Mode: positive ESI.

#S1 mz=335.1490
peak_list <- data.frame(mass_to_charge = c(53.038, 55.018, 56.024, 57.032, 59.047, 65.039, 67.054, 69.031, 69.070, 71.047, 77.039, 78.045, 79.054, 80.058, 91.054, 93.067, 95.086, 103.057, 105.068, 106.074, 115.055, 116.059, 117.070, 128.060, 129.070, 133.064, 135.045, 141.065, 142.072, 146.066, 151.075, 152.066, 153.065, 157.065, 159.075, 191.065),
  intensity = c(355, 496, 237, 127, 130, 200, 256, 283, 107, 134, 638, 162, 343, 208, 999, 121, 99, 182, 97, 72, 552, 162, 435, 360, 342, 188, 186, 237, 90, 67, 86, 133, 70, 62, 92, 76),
  ion = c("C4H5+", "C3H3O+", NA, "C3H5O+", NA, "C5H5+", "C5H7+", NA, "C5H9+", NA, "C6H5+", NA, "C6H7+", NA, "C7H7+", NA, "C7H11+", NA, "C8H9+", NA, "C9H7+", NA, "C9H9+", NA, "C10H9+", "C9H9O+", "C8H7O2+", NA, NA, NA, "C9H11O2+", NA, NA, "C11H9O+", NA, NA))
Result: Likely formula C18H22O6 ([M+H]+, ion C18H23O6+). A better scan would help confirm this. RT = 96 s

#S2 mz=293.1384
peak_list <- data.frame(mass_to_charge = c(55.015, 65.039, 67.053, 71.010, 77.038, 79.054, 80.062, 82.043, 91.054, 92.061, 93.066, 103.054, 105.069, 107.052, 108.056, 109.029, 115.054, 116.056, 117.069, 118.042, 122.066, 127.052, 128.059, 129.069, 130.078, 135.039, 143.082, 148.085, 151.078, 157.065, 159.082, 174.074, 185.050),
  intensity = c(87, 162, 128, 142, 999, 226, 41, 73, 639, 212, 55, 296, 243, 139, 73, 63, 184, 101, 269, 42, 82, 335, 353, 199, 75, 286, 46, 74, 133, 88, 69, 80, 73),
  ion = c(NA, "C5H5+", "C5H7+", NA, "C6H5+", "C6H7+", NA, NA, "C7H7+", NA, NA, "C8H7+", "C8H9+", NA, NA, "C6H5O2+", "C9H7+", NA, "C9H9+", NA, NA, NA, NA, "C10H9+", NA, NA, NA, NA, NA, "C11H9O+", NA, NA, NA))
Result: Likely formula C16H20O5 ([M+H]+, ion C16H21O5+). A better scan would help confirm this. RT = 96 s.
Structure candidates for C16H20O5 [M+H]+, most likely first: 10% Fuscuyne, CC#CC#CC#CCCCOC1OC(C)C(O)C(O)C1O; 90% not listed

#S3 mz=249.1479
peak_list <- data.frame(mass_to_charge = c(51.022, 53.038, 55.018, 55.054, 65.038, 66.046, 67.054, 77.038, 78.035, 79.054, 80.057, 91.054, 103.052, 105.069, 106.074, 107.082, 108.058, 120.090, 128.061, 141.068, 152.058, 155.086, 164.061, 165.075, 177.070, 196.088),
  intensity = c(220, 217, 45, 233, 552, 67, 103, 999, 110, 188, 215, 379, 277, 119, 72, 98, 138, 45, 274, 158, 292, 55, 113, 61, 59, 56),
  ion = c("C4H3+", "C4H5+", "C3H3O+", "C4H7+", "C5H5+", NA, "C5H7+", "C6H5+", NA, "C6H7+", NA, "C7H7+", NA, "C8H9+", NA, NA, NA, NA, NA, NA, NA, "C12H11+", NA, NA, NA, NA))
Result: Likely formula C15H20O3 ([M+H]+, ion C15H21O3+). RT = 97 s

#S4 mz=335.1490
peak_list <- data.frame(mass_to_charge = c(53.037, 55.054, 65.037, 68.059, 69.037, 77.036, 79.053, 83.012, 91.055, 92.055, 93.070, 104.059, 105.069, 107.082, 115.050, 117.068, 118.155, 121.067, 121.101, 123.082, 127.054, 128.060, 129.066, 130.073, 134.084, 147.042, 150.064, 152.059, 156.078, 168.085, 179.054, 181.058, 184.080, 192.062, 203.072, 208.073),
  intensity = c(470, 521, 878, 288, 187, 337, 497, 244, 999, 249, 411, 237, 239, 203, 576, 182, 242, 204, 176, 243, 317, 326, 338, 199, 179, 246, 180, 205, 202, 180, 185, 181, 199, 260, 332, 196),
  ion = c(NA, "C4H7+", "C5H5+", NA, NA, NA, "C6H7+", "C4H3O2+", "C7H7+", NA, "C7H9+", NA, "C8H9+", NA, NA, NA, NA, NA, "C9H13+", NA, "C10H7+", NA, NA, NA, NA, "C9H7O2+", NA, NA, NA, NA, "C6H11O6+", NA, NA, NA, "C12H11O3+", NA))
Result: Likely formula C18H22O6 ([M+H]+, ion C18H23O6+). A better scan would help confirm this. RT = 97 s

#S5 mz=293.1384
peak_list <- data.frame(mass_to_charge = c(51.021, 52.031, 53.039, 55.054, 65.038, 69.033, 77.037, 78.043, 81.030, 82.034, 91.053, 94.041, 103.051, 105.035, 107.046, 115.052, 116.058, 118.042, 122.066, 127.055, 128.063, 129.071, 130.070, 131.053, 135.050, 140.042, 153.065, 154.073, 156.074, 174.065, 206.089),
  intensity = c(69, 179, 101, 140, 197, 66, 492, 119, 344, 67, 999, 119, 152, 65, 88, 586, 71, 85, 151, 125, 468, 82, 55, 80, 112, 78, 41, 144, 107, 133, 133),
  ion = c(NA, NA, "C4H5+", "C4H7+", "C5H5+", "C4H5O+", NA, NA, NA, NA, "C7H7+", NA, NA, "C7H5O+", NA, "C9H7+", NA, NA, NA, "C10H7+", NA, "C10H9+", NA, NA, NA, NA, NA, NA, NA, NA, NA))
Result: Best ion formula, uncertain: C16H21O5+. RT = 98 s

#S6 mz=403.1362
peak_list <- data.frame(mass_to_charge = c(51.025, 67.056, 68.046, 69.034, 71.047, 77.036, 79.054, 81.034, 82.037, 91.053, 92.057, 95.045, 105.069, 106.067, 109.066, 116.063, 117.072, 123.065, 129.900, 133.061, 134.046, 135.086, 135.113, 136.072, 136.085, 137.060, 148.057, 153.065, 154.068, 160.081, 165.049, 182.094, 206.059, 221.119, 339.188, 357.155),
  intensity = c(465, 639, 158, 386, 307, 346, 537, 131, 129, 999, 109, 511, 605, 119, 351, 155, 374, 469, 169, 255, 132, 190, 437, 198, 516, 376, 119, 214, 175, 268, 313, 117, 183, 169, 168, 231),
  ion = c(NA, NA, NA, "C4H5O+", NA, NA, "C6H7+", "C5H5O+", NA, "C7H7+", NA, "C4H8NaO+", "C8H9+", NA, NA, NA, NA, "C4H11O4+", NA, "C7H10NaO+", NA, NA, NA, NA, NA, "C8H9O2+", NA, NA, NA, NA, NA, NA, NA, "C13H17O3+", NA, NA))
Result: Best ion formula, uncertain: C19H24NaO8+. RT = 98 s

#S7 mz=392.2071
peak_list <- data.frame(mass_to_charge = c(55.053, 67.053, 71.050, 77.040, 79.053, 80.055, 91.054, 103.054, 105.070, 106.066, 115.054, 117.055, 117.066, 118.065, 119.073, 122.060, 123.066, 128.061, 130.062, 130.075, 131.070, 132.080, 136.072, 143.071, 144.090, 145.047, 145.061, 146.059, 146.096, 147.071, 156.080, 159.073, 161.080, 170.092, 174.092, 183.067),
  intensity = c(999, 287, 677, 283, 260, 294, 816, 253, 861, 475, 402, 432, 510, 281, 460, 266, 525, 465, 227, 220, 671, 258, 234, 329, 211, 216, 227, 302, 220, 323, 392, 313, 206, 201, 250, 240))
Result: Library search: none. No confident formula. Small ions: 146.096 C10H12N+, 118.065 C8H8N+, 115.054 C9H7+, 105.070 C8H9+, 103.054 C8H7+, 55.053 C4H7+. RT = 99 s

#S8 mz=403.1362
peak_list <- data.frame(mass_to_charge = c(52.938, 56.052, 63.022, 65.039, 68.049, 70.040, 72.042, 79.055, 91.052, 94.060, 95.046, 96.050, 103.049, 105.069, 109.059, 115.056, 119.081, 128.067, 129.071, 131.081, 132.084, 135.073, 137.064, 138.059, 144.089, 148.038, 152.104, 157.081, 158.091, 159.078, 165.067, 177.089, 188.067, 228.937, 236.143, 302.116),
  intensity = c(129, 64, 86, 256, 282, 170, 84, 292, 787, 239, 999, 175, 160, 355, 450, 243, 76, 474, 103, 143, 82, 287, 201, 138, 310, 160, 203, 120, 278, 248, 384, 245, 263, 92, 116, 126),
  ion = c(NA, NA, "C5H3+", "C5H5+", NA, NA, NA, "C6H7+", NA, NA, "C4H8NaO+", NA, NA, NA, NA, NA, NA, NA, NA, NA, NA, NA, NA, NA, NA, NA, NA, NA, NA, "C9H12NaO+", NA, NA, NA, NA, NA, NA))
Result: Best ion formula, uncertain: C19H24NaO8+. A better scan would help confirm this. RT = 100 s

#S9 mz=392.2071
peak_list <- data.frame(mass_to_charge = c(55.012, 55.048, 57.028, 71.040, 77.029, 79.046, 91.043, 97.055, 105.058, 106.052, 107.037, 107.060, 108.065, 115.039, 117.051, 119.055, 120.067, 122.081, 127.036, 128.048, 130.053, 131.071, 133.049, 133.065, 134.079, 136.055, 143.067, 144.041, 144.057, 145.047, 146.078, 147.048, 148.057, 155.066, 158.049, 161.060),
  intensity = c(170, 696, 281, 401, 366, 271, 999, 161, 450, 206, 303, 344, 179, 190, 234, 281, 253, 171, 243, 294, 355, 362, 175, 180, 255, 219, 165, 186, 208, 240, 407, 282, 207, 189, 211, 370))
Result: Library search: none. No confident formula. Small ions: 122.081 C4H12NO3+, 115.039 C5H7O3+. RT = 100 s

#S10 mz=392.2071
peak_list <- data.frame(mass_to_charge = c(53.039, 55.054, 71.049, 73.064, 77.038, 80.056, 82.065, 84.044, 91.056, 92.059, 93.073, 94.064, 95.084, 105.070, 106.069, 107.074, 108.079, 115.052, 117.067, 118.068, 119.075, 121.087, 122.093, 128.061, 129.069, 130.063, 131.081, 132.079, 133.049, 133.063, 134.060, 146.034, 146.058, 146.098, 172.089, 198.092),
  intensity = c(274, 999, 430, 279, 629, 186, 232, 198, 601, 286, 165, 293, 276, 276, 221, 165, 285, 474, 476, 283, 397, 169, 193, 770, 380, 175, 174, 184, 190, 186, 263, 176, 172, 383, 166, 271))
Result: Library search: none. No confident formula. Small ions: 105.070 C8H9+, 82.065 C5H8N+, 55.054 C4H7+, 53.039 C4H5+. RT = 100 s

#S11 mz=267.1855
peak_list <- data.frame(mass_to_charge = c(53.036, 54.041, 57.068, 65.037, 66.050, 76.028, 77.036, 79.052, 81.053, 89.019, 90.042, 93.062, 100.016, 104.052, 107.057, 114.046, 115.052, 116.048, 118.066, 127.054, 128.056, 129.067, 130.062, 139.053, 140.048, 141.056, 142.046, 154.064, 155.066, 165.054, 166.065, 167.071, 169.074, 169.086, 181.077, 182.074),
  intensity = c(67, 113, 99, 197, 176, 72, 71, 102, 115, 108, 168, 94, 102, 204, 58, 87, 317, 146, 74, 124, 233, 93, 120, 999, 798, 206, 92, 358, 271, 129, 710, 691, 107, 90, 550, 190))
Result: Probably not a sample metabolite as such: calcium adduct ion, CaC14H29NO+. RT = 101 s

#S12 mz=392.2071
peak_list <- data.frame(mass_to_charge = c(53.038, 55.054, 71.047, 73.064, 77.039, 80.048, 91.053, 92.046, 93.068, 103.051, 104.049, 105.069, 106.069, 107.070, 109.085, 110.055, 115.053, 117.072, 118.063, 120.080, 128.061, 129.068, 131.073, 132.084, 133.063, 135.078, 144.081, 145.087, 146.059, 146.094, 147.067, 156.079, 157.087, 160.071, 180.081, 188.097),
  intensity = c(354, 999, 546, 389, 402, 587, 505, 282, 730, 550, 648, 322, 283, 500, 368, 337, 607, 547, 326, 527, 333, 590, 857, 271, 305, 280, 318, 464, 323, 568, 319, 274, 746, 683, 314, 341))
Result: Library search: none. No confident formula. Small ions: 144.081 C10H10N+, 107.070 C4H11O3+, 104.049 C7H6N+, 55.054 C4H7+. RT = 101 s

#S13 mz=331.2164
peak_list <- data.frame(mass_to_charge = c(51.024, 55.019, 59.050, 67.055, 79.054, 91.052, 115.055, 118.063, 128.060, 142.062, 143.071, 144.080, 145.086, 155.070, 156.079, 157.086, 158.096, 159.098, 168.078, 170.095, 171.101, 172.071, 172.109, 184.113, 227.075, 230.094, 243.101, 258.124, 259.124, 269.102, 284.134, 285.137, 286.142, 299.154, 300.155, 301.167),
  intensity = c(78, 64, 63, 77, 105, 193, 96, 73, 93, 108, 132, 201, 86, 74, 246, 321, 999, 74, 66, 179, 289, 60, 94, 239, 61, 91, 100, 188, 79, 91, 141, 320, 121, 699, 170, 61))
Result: [M]+ of C23H27N2; best candidate, uncertain: CN1C(=CC2=[N+](C)c3ccccc3C2(C)C)C(C)(C)c2ccccc21. Much of the strong signal is not assigned to this ion. RT = 101 s

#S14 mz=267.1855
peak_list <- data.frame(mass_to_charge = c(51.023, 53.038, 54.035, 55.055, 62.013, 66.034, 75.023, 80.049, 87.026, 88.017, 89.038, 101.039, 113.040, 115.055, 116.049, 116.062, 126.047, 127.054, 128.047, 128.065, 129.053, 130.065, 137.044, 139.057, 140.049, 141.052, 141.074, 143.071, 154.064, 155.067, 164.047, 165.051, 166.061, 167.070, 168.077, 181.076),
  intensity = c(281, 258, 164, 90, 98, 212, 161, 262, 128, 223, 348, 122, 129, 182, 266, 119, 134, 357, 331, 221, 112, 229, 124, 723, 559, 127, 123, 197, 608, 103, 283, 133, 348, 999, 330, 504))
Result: Probably not a sample metabolite as such: calcium adduct ion, CaC14H29NO+. RT = 101 s

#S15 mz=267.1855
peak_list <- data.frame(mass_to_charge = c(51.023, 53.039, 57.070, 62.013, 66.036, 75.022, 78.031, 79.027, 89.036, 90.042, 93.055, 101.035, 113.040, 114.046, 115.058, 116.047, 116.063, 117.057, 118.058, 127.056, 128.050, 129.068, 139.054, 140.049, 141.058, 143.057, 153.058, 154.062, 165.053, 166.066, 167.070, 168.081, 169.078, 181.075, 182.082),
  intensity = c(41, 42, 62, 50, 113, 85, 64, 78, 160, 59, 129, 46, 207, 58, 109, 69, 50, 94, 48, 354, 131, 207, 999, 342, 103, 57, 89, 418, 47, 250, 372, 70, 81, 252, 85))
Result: Probably not a sample metabolite as such: calcium adduct ion, CaC14H29NO+. RT = 102 s

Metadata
Organism: Antarctic bacteria
Acquired on: Agilent QTOF
Treatment: lipopolysaccharide (LPS)
Medium: ES
Dataset: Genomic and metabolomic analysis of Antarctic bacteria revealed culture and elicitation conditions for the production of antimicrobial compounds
